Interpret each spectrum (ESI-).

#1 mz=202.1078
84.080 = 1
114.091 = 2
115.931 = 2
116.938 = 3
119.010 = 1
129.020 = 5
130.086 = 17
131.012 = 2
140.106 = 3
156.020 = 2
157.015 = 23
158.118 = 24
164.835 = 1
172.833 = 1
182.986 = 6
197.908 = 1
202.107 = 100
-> C9H16NO4-; most likely C9H17NO4 as [M-H]-. No structure assigned. Likely class: Carboxylic acids and derivatives. Elutes at 8.4 min. Collision energy 30.
Annotated peaks: 84.080 = C5H10N- | 114.091 = C6H12NO- | 130.086 = C6H12NO2- | 140.106 = C8H14NO- | 158.118 = C8H16NO2- | 202.107 = C9H16NO4- (precursor)

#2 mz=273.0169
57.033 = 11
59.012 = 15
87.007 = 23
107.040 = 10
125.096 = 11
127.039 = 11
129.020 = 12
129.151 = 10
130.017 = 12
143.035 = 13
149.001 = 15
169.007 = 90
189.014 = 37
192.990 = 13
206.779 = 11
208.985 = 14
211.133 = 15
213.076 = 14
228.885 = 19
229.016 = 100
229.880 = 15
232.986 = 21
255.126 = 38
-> Unknown. Elutes at 8.5 min. Collision energy 30.

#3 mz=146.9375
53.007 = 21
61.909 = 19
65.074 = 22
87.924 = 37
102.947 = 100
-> Reads as inorganic or metal-containing ion. Elutes at 8.5 min. Collision energy 30.

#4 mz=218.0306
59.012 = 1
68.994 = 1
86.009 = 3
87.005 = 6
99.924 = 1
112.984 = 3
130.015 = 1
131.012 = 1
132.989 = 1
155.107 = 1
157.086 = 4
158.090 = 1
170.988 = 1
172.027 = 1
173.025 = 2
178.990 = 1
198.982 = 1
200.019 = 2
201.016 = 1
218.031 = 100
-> Neutral losses: H2O to 200.019. Elutes at 8.6 min. Collision energy 30.

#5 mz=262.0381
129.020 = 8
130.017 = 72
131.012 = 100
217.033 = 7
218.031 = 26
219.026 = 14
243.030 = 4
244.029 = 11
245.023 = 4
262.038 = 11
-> Reads as metal adduct ion. Elutes at 8.6 min. Collision energy 30.

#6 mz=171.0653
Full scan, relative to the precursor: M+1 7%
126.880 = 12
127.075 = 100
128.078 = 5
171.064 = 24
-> Neutral losses: CO2 to 127.075. Elutes at 8.6 min. Collision energy 30.

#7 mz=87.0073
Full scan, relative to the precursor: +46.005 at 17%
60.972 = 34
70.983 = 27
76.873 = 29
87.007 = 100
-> Reads as inorganic or metal-containing ion. A better scan would help confirm this. Elutes at 8.7 min. Collision energy 30.

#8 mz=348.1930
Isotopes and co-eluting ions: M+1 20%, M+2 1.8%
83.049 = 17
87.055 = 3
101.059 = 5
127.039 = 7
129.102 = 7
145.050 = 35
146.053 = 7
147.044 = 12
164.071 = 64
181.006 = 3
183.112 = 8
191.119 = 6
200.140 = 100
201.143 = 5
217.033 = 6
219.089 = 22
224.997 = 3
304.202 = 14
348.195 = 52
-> Candidate ion formulas, none certain: C18H26N3O4-, score 0.84. The first would be C18H27N3O4 as [M-H]-. If C18H26N3O4-: peaks explained: 183.112 C9H15N2O2-, 164.071 C9H10NO2-, 147.044 C9H7O2-, 145.050 C6H9O4-, 129.102 C6H13N2O-, 127.039 C6H7O3-, 101.059 C5H9O2-, 83.049 C5H7O-. Elutes at 8.7 min. Collision energy 30.

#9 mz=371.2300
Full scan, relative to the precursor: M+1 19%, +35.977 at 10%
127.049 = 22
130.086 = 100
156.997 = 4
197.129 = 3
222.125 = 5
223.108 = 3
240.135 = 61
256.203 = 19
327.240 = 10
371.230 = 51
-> Candidate ion formulas, none certain: C17H31N4O5-, score 0.58. The first would be C17H32N4O5 as [M-H]-. If C17H31N4O5-: main product ions: 130.086 C6H12NO2-, 127.049 C5H7N2O2-. Elutes at 8.7 min. Collision energy 30.

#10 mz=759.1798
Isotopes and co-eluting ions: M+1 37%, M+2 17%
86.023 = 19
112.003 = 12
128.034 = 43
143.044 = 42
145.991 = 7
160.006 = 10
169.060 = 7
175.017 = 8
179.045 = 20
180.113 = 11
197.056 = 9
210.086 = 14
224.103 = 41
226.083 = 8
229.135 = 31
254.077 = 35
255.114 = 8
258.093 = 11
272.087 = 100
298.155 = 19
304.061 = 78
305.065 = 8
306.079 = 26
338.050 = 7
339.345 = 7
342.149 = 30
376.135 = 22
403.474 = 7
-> Unknown. Elutes at 8.7 min. Collision energy 30.

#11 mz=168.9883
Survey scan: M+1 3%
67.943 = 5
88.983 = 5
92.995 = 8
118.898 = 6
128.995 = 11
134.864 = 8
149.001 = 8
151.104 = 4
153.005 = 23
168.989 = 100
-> Reads as inorganic or metal-containing ion. A better scan would help confirm this. Elutes at 8.8 min. Collision energy 30.

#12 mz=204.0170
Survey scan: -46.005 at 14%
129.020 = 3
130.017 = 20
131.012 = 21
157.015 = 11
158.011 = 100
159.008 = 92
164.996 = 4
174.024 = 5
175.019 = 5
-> Neutral losses: CH2O2 to 158.011, C2H2O3 to 130.017. Elutes at 8.8 min. Collision energy 30.

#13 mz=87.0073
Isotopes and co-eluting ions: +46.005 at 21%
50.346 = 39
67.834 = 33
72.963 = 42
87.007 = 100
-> Reads as inorganic or metal-containing ion. A better scan would help confirm this. Elutes at 8.9 min. Collision energy 30.

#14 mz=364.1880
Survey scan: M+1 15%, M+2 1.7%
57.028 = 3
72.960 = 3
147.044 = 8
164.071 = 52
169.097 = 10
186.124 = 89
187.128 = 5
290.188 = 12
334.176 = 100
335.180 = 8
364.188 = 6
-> Tentatively Leu-Ser-Phe, CC(C)CC(N)C(=O)NC(CO)C(=O)NC(Cc1ccccc1)C(=O)O or a related isomer (C18H27N3O5, [M-H]-). Likely class: Polypeptides. Elutes at 8.9 min. Collision energy 30.
Ranked candidates for C18H27N3O5 [M-H]-: Leu-Ser-Phe, CC(C)CC(N)C(=O)NC(CO)C(=O)NC(Cc1ccccc1)C(=O)O, p=19% | Ile-Ser-Phe, CCC(C)C(N)C(=O)NC(CO)C(=O)NC(Cc1ccccc1)C(=O)O, p=10% | not listed, p=71%
Annotated peaks: 147.044 = C9H7O2- | 164.071 = C9H10NO2- | 169.097 = C8H13N2O2- | 334.176 = C17H24N3O4- | 364.188 = C18H26N3O5- (precursor)

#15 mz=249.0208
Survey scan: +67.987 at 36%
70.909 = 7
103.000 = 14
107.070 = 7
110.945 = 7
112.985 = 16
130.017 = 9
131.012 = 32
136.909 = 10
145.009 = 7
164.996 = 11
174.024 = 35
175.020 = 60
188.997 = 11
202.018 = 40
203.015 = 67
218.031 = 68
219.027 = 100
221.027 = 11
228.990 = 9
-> Neutral losses: CH2O2 to 203.015, C2H2O3 to 175.020. Elutes at 9.0 min. Collision energy 30.

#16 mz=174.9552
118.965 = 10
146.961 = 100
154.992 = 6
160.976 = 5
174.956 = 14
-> Probably not a sample metabolite as such: calcium adduct ion, CaC3H3O6-. A better scan would help confirm this. Elutes at 9.1 min. Collision energy 30.

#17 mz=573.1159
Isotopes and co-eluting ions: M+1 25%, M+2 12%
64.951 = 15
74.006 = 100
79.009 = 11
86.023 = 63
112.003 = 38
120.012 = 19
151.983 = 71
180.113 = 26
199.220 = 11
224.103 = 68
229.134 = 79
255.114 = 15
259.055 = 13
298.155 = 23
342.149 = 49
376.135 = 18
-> No annotation. Elutes at 9.1 min. Collision energy 30.

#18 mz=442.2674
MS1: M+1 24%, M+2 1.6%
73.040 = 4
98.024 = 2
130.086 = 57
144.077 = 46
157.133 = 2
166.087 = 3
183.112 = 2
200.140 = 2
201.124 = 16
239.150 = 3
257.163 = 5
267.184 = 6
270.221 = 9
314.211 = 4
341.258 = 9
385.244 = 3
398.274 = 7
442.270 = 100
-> Neutral losses: CO2 to 398.274. Elutes at 9.2 min. Collision energy 30.

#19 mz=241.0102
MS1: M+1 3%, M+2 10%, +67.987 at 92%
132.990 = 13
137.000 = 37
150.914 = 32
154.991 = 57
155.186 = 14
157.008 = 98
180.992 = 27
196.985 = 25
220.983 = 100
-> Tentative composition C6H4F7O2-. Elutes at 9.2 min. Collision energy 30.
Annotated peaks: 132.990 = C2HF4O2- | 137.000 = C5HF4- | 157.008 = C5H2F5-

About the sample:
Source: Homo sapiens
Instrument: Agilent 6545 QTOF
Preparation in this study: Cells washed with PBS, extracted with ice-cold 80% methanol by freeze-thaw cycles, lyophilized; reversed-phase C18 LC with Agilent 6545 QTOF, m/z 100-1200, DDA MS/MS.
Sample metadata: strain: MDA-MB-231; genotype: control (empty vector); extract: 80% methanol; material: breast cancer cells; chromatography: Reversed phase; Agilent InfityLab Poroshell 120 SB-C18 (100 x 2.1mm, 2.7um)
Study: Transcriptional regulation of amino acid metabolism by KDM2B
